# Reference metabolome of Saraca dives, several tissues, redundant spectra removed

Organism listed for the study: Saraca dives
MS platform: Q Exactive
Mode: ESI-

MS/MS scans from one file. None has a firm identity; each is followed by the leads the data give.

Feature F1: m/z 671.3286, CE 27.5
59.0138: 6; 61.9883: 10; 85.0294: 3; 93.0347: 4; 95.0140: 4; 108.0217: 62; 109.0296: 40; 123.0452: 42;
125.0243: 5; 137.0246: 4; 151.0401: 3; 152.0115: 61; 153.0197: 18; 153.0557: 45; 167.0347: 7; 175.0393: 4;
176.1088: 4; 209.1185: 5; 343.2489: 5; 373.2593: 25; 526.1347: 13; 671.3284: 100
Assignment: Tentative formulas, best first: C33H51O14- 0.89. Under C33H51O14-: main product ions: 373.2593 C20H37O6-, 343.2489 C19H35O5-, 209.1185 C12H17O3-, 175.0393 C10H7O3-, 167.0347 C8H7O4-, 153.0557 C8H9O3-, 153.0197 C7H5O4-, 151.0401 C8H7O3-, 137.0246 C7H5O3-, 125.0243 C6H5O3-, 123.0452 C7H7O2-, 109.0296 C6H5O2-, 95.0140 C5H3O2-, 93.0347 C6H5O-, 85.0294 C4H5O2-, 59.0138 C2H3O2-.

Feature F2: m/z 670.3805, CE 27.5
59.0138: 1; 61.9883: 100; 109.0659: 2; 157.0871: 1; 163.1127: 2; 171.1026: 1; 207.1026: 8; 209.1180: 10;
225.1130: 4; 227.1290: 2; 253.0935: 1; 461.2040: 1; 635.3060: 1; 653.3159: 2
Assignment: Tentative formulas, best first: C34H56NO12- 0.84. Under C34H56NO12-: peaks explained: 225.1130 C12H17O4-, 209.1180 C12H17O3-, 207.1026 C12H15O3-.

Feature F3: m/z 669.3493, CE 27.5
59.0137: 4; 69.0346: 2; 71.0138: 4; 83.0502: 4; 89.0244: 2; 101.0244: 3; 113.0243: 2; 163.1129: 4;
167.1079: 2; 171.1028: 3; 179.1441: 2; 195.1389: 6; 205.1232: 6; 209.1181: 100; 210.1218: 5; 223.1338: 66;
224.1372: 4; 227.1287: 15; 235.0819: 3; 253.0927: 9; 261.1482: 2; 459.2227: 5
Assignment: Best ion formula, uncertain: C34H53O13-.
Assigned peaks: 59.0137: C2H3O2-; 71.0138: C3H3O2-; 83.0502: C5H7O-; 163.1129: C11H15O-; 195.1389: C12H19O2-; 205.1232: C13H17O2-; 209.1181: C12H17O3-; 223.1338: C13H19O3-; 227.1287: C12H19O4-; 253.0927: C9H17O8-; 459.2227: C22H35O10-

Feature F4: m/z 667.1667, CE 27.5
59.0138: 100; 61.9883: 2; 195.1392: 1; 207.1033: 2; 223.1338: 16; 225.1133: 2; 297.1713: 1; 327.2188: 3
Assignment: Tentative formulas, best first: C33H31O15- 0.89. Top candidate: [M-H]- of C33H32O15. Under C33H31O15-: fragments: 223.1338 C13H19O3-, 59.0138 C2H3O2-.

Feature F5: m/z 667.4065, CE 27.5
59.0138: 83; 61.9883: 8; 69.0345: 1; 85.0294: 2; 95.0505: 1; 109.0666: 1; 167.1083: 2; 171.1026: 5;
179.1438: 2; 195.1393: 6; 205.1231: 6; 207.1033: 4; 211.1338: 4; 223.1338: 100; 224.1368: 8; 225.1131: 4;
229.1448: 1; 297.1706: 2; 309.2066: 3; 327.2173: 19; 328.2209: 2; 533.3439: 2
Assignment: Best ion formula, uncertain: C36H59O11-.
Assigned peaks: 59.0138: C2H3O2-; 171.1026: C9H15O3-; 195.1393: C12H19O2-; 205.1231: C13H17O2-; 211.1338: C12H19O3-; 223.1338: C13H19O3-; 327.2173: C18H31O5-

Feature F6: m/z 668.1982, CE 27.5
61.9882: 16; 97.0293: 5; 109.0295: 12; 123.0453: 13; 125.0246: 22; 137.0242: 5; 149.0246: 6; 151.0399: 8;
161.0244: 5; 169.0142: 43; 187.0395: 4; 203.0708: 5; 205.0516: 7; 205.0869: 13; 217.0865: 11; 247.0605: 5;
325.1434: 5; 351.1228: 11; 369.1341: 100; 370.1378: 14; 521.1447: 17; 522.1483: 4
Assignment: Low-mass fragments fit 151.0399 C8H7O3-, 125.0246 C6H5O3-, 123.0453 C7H7O2-, 109.0295 C6H5O2-.

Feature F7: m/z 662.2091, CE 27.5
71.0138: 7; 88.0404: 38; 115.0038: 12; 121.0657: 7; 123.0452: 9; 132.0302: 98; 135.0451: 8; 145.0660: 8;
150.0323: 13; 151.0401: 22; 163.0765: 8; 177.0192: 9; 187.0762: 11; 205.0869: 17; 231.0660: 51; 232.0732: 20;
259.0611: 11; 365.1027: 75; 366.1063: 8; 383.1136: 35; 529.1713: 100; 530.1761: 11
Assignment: Best ion formula, uncertain: C31H36NO15-.
Assigned peaks: 71.0138: C3H3O2-; 88.0404: C3H6NO2-; 115.0038: C4H3O4-; 121.0657: C8H9O-; 123.0452: C7H7O2-; 132.0302: C4H6NO4-; 135.0451: C8H7O2-; 145.0660: C10H9O-; 150.0323: C8H6O3-•; 151.0401: C8H7O3-; 163.0765: C10H11O2-; 177.0192: C9H5O4-; 187.0762: C12H11O2-; 205.0869: C12H13O3-; 231.0660: C13H11O4-; 259.0611: C14H11O5-; 365.1027: C21H17O6-; 383.1136: C21H19O7-; 529.1713: C27H29O11-

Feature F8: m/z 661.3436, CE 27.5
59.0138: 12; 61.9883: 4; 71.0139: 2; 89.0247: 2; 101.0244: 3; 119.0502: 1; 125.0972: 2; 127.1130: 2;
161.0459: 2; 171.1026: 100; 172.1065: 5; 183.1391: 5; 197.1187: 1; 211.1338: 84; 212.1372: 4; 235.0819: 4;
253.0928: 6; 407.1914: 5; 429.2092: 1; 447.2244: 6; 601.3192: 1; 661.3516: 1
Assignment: Best ion formula, uncertain: C32H53O14-.
Assigned peaks: 59.0138: C2H3O2-; 171.1026: C9H15O3-; 183.1391: C11H19O2-; 211.1338: C12H19O3-; 253.0928: C9H17O8-; 447.2244: C21H35O10-; 661.3516: C32H53O14- (precursor)

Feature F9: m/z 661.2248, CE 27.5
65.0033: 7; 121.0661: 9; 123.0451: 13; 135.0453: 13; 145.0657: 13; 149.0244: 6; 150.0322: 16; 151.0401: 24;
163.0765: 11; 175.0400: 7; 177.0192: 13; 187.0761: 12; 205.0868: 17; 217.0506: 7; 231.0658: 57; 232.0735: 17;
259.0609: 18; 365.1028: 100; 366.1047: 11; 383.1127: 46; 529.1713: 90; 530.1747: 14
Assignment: Low-mass fragments fit 145.0657 C10H9O-, 123.0451 C7H7O2-, 121.0661 C8H9O-.

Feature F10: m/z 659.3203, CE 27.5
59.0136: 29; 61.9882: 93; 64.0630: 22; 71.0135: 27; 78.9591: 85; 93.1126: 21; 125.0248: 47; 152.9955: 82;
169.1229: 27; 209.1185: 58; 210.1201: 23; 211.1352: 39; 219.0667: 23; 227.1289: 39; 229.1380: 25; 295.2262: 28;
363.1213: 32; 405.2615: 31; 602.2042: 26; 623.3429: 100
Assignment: Losses from the precursor: HCl to 623.3429. Low-mass fragments fit 125.0248 C6H5O3-, 71.0135 C3H3O2-, 59.0136 C2H3O2-.

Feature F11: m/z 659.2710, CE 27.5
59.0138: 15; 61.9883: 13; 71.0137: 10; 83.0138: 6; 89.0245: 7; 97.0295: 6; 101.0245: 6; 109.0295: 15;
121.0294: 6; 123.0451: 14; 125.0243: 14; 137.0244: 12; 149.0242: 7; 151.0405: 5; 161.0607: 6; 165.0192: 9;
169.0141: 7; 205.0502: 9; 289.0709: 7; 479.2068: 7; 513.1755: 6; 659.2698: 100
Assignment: Best ion formula, uncertain: C34H43O13-.
Assigned peaks: 59.0138: C2H3O2-; 71.0137: C3H3O2-; 83.0138: C4H3O2-; 89.0245: C3H5O3-; 97.0295: C5H5O2-; 101.0245: C4H5O3-; 109.0295: C6H5O2-; 121.0294: C7H5O2-; 123.0451: C7H7O2-; 125.0243: C6H5O3-; 137.0244: C7H5O3-; 149.0242: C8H5O3-; 151.0405: C8H7O3-; 161.0607: C10H9O2-; 165.0192: C8H5O4-; 169.0141: C7H5O5-; 205.0502: C11H9O4-; 479.2068: C28H31O7-; 659.2698: C34H43O13- (precursor)

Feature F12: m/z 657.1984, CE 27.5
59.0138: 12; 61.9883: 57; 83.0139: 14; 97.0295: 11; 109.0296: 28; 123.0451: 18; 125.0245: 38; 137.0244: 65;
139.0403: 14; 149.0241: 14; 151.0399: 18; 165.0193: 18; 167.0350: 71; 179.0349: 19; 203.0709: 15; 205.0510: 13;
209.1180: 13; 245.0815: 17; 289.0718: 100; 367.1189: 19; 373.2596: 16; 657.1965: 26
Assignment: Best ion formula, uncertain: C36H33O12-.
Assigned peaks: 59.0138: C2H3O2-; 83.0139: C4H3O2-; 97.0295: C5H5O2-; 109.0296: C6H5O2-; 123.0451: C7H7O2-; 125.0245: C6H5O3-; 137.0244: C7H5O3-; 139.0403: C7H7O3-; 149.0241: C8H5O3-; 151.0399: C8H7O3-; 165.0193: C8H5O4-; 167.0350: C8H7O4-; 179.0349: C9H7O4-; 203.0709: C12H11O3-; 205.0510: C11H9O4-; 209.1180: C12H17O3-; 245.0815: C14H13O4-; 289.0718: C15H13O6-; 367.1189: C21H19O6-; 657.1965: C36H33O12- (precursor)

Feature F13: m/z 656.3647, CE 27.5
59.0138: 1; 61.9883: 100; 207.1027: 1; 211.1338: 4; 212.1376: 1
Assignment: Tentative formulas, best first: C33H54NO12- 0.77.

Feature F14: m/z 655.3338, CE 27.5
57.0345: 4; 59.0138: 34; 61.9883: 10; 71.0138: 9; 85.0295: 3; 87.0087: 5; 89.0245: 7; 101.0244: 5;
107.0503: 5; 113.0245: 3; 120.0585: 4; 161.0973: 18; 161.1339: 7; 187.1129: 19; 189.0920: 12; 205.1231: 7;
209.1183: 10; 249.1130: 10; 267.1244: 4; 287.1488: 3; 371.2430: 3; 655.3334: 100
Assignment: Low-mass fragments fit 161.1339 C12H17-, 113.0245 C5H5O3-, 107.0503 C7H7O-, 101.0244 C4H5O3-, 89.0245 C3H5O3-, 87.0087 C3H3O3-, 85.0295 C4H5O2-, 71.0138 C3H3O2-, 59.0138 C2H3O2-, 57.0345 C3H5O-. Commonly read as 89.0245 (lactate), though other structures fit.

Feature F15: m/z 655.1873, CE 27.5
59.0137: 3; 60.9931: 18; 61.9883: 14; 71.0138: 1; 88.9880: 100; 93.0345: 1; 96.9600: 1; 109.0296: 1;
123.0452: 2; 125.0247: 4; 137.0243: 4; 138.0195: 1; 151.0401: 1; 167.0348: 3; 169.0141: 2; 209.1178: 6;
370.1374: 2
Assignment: Best ion formula, uncertain: C29H35O17-.
Assigned peaks: 60.9931: CHO3-; 88.9880: C2HO4-; 209.1178: C12H17O3-

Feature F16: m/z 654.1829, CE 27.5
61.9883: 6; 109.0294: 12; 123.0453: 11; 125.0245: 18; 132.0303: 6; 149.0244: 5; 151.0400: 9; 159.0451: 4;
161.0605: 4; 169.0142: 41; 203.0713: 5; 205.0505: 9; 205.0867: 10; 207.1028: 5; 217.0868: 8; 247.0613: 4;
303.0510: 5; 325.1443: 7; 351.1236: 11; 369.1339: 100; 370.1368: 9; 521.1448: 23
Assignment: Tentative formulas, best first: C32H32NO14- 0.83. Top candidate: [M-H]- of C32H33NO14. Under C32H32NO14-: assigned ions: 521.1448 C28H25O10-, 369.1339 C21H21O6-, 351.1236 C21H19O5-, 325.1443 C20H21O4-, 303.0510 C15H11O7-, 247.0613 C13H11O5-, 217.0868 C13H13O3-, 207.1028 C12H15O3-, 205.0867 C12H13O3-, 205.0505 C11H9O4-, 203.0713 C12H11O3-, 169.0142 C7H5O5-, 161.0605 C10H9O2-, 159.0451 C10H7O2-, 151.0400 C8H7O3-, 149.0244 C8H5O3-, 132.0303 C4H6NO4-, 125.0245 C6H5O3-, 123.0453 C7H7O2-, 109.0294 C6H5O2-.

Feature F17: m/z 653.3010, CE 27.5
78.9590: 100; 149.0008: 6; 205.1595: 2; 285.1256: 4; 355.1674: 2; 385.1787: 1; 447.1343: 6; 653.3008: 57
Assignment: Best ion formula, uncertain: C33H51O9P2-.
Assigned peaks: 78.9590: O3P-; 149.0008: C4H6O4P-; 285.1256: C14H22O4P-; 447.1343: C19H29O8P2-; 653.3008: C33H51O9P2- (precursor)

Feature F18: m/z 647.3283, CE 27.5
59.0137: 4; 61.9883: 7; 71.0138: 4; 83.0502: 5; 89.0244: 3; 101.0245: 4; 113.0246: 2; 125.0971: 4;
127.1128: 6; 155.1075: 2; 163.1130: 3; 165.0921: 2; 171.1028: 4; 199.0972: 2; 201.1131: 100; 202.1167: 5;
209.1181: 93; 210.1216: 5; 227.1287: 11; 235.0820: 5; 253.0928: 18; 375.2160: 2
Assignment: C31H51O14-; most likely C31H52O14 as [M-H]-. No structure assigned.
Assigned peaks: 83.0502: C5H7O-; 127.1128: C8H15O-; 201.1131: C10H17O4-; 209.1181: C12H17O3-; 227.1287: C12H19O4-; 235.0820: C9H15O7-; 253.0928: C9H17O8-

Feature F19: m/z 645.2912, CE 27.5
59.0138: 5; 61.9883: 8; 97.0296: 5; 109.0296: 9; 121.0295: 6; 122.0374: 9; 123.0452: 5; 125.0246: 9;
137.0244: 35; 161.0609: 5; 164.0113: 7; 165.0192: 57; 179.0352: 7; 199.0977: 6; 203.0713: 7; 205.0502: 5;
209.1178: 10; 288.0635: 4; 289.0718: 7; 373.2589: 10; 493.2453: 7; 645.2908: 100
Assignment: Low-mass fragments fit 125.0246 C6H5O3-, 123.0452 C7H7O2-, 109.0296 C6H5O2-, 97.0296 C5H5O2-, 59.0138 C2H3O2-.

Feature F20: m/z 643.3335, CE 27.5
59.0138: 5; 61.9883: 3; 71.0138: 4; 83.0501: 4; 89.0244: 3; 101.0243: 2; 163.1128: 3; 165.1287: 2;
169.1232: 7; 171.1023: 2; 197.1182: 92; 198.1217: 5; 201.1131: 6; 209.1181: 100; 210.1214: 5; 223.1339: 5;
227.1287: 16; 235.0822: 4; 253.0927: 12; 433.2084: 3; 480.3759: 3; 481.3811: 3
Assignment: C32H51O13-; most likely C32H52O13 as [M-H]-. No structure assigned.
Assigned peaks: 59.0138: C2H3O2-; 71.0138: C3H3O2-; 83.0501: C5H7O-; 169.1232: C10H17O2-; 197.1182: C11H17O3-; 201.1131: C10H17O4-; 209.1181: C12H17O3-; 223.1339: C13H19O3-; 227.1287: C12H19O4-; 253.0927: C9H17O8-

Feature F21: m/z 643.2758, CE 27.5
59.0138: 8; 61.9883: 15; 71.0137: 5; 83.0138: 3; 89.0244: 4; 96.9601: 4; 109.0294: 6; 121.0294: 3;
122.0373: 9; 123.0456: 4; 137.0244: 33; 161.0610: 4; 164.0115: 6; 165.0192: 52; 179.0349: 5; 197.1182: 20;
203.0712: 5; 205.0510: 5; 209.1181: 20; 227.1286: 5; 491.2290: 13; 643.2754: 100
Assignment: Best ion formula, uncertain: C34H43O12-.
Assigned peaks: 59.0138: C2H3O2-; 71.0137: C3H3O2-; 83.0138: C4H3O2-; 89.0244: C3H5O3-; 109.0294: C6H5O2-; 121.0294: C7H5O2-; 122.0373: C7H6O2-•; 123.0456: C7H7O2-; 137.0244: C7H5O3-; 161.0610: C10H9O2-; 165.0192: C8H5O4-; 179.0349: C9H7O4-; 197.1182: C11H17O3-; 203.0712: C12H11O3-; 205.0510: C11H9O4-; 209.1181: C12H17O3-; 227.1286: C12H19O4-; 491.2290: C26H35O9-; 643.2754: C34H43O12- (precursor)

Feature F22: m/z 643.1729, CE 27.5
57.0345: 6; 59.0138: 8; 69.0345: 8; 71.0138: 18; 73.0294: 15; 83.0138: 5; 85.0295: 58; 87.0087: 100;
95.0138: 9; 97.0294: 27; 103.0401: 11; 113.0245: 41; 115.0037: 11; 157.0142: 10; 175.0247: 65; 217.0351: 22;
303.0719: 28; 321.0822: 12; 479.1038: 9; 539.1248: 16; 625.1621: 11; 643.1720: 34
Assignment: Tentatively CC1OC(O)C(OC2OC(C(=O)O)C(OC3OC(C)C(O)C(O)C3OC3OC(C(=O)O)=CC(O)C3O)C(O)C2O)C(O)C1O or a related isomer (C24H36O20, [M-H]-).
Assigned peaks: 57.0345: C3H5O-; 59.0138: C2H3O2-; 69.0345: C4H5O-; 71.0138: C3H3O2-; 73.0294: C3H5O2-; 83.0138: C4H3O2-; 85.0295: C4H5O2-; 87.0087: C3H3O3-; 95.0138: C5H3O2-; 97.0294: C5H5O2-; 103.0401: C4H7O3-; 113.0245: C5H5O3-; 115.0037: C4H3O4-; 157.0142: C6H5O5-; 175.0247: C6H7O6-; 217.0351: C8H9O7-; 303.0719: C12H15O9-; 321.0822: C12H17O10-; 479.1038: C18H23O15-; 539.1248: C20H27O17-; 625.1621: C24H33O19-; 643.1720: C24H35O20- (precursor)
Ranked candidates for C24H36O20 [M-H]-: CC1OC(O)C(OC2OC(C(=O)O)C(OC3OC(C)C(O)C(O)C3OC3OC(C(=O)O)=CC(O)C3O)C(O)C2O)C(O)C1O 34%; something else 66%
